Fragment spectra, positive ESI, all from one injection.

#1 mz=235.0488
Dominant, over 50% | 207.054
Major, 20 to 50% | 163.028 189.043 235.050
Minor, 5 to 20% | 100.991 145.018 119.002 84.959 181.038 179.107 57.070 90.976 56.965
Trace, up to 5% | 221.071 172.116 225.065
Likely metal adduct ion. Estimated probability 0.90. It comes off at 12.9 min.

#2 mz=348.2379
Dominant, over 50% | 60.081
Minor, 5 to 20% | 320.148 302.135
Ion formula probably C17H34NO6+. Estimated probability 0.66. It comes off at 12.8 min.
Peaks: m/z 60.081 C3H10N+

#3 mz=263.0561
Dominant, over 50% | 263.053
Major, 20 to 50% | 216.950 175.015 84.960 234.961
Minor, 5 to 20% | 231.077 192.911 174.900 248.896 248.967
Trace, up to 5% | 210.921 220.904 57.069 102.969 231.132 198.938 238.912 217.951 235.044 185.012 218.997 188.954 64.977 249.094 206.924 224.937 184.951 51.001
Likely inorganic or metal-containing ion. Estimated probability 0.80. It comes off at 12.8 min.

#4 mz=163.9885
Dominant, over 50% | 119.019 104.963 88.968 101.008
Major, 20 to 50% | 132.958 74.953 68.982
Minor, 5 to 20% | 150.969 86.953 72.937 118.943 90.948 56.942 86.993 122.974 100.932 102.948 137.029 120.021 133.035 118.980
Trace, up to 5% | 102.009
Likely inorganic or metal-containing ion. Estimated probability 0.80. It comes off at 12.9 min.

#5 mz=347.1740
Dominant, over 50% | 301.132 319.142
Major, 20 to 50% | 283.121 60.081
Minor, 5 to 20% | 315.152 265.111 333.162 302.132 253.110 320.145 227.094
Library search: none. Formula: undetermined. Precursor loses C2H4 to 319.142, C2H6O to 301.132. It comes off at 12.8 min.

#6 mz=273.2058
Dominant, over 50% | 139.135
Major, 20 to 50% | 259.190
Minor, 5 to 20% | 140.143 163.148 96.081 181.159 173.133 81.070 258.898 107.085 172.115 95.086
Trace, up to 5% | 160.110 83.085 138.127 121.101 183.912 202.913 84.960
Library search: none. Formula: undetermined. It comes off at 12.8 min.

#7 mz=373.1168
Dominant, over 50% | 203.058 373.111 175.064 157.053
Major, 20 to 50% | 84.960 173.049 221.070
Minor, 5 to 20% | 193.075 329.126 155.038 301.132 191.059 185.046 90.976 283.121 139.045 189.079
Reads as calcium adduct ion (CaC15H25O8+). Estimated probability 0.77. It comes off at 12.9 min.

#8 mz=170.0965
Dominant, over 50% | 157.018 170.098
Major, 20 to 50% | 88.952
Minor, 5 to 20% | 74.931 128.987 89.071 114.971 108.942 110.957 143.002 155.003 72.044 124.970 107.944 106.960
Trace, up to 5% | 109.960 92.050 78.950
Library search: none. Formula: undetermined. It comes off at 12.9 min.

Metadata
Species named by the depositors: Mus musculus
Acquired on: Q Exactive HF
Title: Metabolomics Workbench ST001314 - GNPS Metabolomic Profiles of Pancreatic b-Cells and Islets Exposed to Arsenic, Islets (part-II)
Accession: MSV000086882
